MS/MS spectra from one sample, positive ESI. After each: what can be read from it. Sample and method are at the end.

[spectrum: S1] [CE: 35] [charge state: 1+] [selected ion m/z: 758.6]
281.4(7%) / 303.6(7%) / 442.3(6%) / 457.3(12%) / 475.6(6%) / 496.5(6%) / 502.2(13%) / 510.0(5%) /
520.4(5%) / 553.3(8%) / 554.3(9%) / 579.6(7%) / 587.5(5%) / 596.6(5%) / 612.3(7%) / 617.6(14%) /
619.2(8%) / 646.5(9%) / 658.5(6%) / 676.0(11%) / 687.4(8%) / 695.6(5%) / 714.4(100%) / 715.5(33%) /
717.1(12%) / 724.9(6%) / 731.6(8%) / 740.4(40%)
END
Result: Ion formula probably C42H81NO8P+. The call may need more than this one scan. Eluted at 32.5 min.

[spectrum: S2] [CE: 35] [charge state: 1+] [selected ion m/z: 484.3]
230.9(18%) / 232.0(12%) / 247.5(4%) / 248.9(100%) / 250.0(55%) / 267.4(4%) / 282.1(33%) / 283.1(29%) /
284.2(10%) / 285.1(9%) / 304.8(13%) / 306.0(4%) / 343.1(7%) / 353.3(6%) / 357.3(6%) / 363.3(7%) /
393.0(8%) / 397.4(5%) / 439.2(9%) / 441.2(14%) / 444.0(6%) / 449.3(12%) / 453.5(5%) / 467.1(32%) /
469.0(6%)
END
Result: Ion formula probably C21H42NO11+. The call may need more than this one scan. Eluted at 32.3 min.

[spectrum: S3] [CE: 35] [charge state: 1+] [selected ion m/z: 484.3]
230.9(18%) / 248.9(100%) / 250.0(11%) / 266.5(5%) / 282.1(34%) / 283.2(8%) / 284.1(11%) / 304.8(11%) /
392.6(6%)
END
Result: Ion formula probably C22H38N5O7+. The call may need more than this one scan. Eluted at 32.1 min.

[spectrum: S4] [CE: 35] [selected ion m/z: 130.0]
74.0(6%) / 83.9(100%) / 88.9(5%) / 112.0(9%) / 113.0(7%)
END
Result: Ion formula probably C5H8NO3+. The call may need more than this one scan. Eluted at 32.4 min.

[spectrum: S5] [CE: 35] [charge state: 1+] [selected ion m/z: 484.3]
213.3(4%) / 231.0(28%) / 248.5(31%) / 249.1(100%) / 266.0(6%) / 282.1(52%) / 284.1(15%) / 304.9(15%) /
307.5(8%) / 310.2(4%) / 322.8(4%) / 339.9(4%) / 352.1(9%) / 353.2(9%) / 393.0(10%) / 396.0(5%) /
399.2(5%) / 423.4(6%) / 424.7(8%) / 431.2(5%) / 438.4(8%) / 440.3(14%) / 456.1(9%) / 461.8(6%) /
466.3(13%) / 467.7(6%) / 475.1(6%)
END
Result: Ion formula probably C22H38N5O7+. The call may need more than this one scan. Eluted at 32.4 min.

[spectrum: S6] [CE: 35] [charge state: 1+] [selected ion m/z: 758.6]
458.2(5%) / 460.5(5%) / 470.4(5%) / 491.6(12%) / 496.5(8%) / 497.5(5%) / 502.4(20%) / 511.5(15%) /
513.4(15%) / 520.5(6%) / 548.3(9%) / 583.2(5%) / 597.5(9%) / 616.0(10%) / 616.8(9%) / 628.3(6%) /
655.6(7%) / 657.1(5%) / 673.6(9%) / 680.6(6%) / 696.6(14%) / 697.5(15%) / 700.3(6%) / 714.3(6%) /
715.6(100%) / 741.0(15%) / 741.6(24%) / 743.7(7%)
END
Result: Ion formula probably C42H81NO8P+. The call may need more than this one scan. Confidence 0.76. Eluted at 32.5 min.

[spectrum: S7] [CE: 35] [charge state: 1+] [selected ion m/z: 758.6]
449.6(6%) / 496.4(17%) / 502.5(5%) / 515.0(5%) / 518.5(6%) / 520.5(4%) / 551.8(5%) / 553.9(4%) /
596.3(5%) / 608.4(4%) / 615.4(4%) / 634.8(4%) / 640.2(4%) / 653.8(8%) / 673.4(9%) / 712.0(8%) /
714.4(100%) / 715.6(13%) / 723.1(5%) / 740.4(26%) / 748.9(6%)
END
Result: Ion formula probably C42H81NO8P+. The call may need more than this one scan. Eluted at 32.5 min.

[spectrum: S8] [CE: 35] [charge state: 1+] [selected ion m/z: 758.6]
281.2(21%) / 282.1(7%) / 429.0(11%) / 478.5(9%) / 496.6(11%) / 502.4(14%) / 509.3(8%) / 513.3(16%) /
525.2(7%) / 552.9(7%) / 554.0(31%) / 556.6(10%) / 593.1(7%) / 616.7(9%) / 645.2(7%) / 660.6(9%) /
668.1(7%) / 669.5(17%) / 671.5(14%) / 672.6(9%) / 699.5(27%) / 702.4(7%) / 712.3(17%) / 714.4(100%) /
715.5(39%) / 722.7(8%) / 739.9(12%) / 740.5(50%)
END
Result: Ion formula probably C42H81NO8P+. The call may need more than this one scan. Eluted at 32.5 min.

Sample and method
Listed for the study as a whole: Medicago truncatula, blank sample
Mass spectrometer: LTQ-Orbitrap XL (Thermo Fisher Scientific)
This injection: organism: Medicago truncatula; treatment: 34S-labeled; tissue: shoot
Dataset: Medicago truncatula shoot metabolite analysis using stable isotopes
